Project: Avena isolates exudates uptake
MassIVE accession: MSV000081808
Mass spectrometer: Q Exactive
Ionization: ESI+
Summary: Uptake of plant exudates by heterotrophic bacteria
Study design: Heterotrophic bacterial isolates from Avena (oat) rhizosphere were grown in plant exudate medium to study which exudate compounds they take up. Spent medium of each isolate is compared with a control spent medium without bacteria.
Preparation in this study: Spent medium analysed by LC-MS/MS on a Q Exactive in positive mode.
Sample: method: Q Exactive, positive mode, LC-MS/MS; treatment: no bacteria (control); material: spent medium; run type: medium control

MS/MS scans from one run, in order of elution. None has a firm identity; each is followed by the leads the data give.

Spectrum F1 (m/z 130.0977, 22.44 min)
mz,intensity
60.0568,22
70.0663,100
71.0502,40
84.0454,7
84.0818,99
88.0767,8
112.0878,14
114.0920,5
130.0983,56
Fragments with one fitting formula: 88.0767 C4H10NO+, 84.0818 C5H10N+, 84.0454 C4H6NO+, 71.0502 C4H7O+, 70.0663 C4H8N+. Formula: undetermined. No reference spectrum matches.

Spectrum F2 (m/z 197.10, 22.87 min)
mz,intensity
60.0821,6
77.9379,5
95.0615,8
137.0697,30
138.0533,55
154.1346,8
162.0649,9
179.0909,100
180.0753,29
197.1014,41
Formula: undetermined. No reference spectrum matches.

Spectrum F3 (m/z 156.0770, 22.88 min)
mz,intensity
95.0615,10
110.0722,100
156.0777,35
Fragments with one fitting formula: 95.0615 C5H7N2+. Formula: undetermined. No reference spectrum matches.

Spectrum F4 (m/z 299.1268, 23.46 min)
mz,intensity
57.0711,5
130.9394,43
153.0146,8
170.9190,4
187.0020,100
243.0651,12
Formula: undetermined. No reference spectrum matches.

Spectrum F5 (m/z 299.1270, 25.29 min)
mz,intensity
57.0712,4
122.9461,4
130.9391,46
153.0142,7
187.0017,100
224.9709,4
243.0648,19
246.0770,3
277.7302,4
Formula: undetermined. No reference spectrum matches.

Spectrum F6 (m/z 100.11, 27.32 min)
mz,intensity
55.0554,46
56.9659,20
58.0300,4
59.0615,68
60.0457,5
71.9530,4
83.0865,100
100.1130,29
Formula: undetermined. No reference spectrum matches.

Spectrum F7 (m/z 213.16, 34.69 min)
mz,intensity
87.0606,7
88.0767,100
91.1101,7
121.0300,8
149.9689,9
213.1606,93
Fragments with one fitting formula: 88.0767 C4H10NO+. Formula: undetermined. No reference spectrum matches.

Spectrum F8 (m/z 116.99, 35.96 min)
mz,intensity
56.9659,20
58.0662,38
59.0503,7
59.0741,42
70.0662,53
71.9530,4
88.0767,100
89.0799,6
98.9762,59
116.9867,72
Formula: undetermined. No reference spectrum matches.

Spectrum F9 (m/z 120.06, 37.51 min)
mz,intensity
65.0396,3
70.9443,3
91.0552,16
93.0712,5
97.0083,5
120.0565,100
Fragments with one fitting formula: 65.0396 C5H5+. Formula: undetermined. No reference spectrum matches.

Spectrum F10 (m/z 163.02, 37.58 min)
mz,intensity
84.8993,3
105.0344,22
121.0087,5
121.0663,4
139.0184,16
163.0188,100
Formula: undetermined. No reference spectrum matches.

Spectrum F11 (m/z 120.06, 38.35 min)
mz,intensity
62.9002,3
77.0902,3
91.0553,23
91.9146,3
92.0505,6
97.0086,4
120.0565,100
Fragments with one fitting formula: 91.0553 C7H7+. Formula: undetermined. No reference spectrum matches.

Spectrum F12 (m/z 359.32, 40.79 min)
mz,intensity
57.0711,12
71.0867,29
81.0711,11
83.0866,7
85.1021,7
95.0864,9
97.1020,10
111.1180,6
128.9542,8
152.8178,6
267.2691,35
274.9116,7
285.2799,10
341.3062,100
Fragments with one fitting formula: 111.1180 C8H15+, 97.1020 C7H13+, 95.0864 C7H11+, 85.1021 C6H13+, 83.0866 C6H11+, 81.0711 C6H9+. Formula: undetermined. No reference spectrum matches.
